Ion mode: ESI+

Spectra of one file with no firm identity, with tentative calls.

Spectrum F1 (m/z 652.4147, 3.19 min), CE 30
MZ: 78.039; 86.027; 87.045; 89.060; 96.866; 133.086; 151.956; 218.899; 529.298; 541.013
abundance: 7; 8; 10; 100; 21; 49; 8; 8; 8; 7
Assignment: Small ions: 133.086 C6H13O3+, 89.060 C4H9O2+, 87.045 C4H7O2+.

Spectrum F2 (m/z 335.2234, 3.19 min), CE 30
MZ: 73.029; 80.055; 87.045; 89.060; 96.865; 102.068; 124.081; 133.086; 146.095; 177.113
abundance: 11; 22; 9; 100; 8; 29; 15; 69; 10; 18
assignment: C3H5O2+; -; C4H7O2+; -; -; -; -; -; -; -
Assignment: Likely formula C20H30O4 ([M+H]+, ion C20H31O4+).
Candidates for C20H30O4 [M+H]+, with the chance of each: Prostaglandin J2, CCCCCC(O)C=CC1C(=O)C=CC1CC=CCCCC(=O)O 0.26; none of these 0.74

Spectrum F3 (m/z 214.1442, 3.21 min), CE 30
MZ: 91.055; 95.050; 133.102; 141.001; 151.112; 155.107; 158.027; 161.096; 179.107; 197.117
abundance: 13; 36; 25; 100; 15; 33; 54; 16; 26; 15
assignment: C7H7+ (C4H13NO3 lost); C6H7O+ (C5H13NO2 lost); C10H13+ (CH7NO3 lost); -; C10H15O+ (CH5NO2 lost); C9H15O2+ (C2H5NO lost); -; C11H13O+ (2 H2O + NH3 lost); C11H15O2+ (H2O + NH3 lost); C11H17O3+ (NH3 lost)
Assignment: Composition C11H20NO3+; not identified further.
Candidates for C11H16O3 [M+NH4]+, with the chance of each: Loliolide, CC1(C)CC(O)CC2(C)OC(=O)C=C12 0.14; none of these 0.86

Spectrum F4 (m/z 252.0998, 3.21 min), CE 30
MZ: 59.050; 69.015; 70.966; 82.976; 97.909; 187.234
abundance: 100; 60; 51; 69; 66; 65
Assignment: Tentative composition C11H19KNO3+. Another ion of the same compound would help confirm this. Some main peaks are unassigned, so the spectrum may be mixed.

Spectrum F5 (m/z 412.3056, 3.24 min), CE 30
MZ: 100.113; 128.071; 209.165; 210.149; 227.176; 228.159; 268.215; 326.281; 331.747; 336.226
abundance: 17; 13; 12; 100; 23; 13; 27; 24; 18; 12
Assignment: Small ions: 128.071 C6H10NO2+, 100.113 C6H14N+. Formula candidates: C23H42NO5+, score 0.08.

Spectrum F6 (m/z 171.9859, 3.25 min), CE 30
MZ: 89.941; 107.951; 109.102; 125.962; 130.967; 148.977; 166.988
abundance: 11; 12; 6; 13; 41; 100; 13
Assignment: Likely inorganic or metal-containing ion.

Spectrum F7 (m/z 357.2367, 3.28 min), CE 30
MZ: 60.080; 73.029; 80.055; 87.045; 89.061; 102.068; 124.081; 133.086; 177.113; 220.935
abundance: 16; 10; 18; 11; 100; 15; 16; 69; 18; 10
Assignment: Small ions: 133.086 C6H13O3+, 89.061 C4H9O2+, 87.045 C4H7O2+, 73.029 C3H5O2+.

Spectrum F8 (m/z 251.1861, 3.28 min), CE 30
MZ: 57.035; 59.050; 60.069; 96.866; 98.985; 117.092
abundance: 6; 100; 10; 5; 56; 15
assignment: C3H5O+ (C9H22O4 lost); C3H7O+ (C9H20O4 lost); -; -; -; C6H13O2+ (C6H14O3 lost)
Assignment: Tentative composition C12H27O5+. This spectrum alone may not be enough to confirm it.
Candidates for C12H26O5 [M+H]+, with the chance of each: Tetrapropylene glycol, CC(O)COC(C)COC(C)COC(C)CO 0.06; 3-[3-[3-(3-hydroxypropoxy)propoxy]propoxy]propan-1-ol, OCCCOCCCOCCCOCCCO 0.05; CC(O)COCC(C)OC(C)COCC(C)O 0.03; none of these 0.86
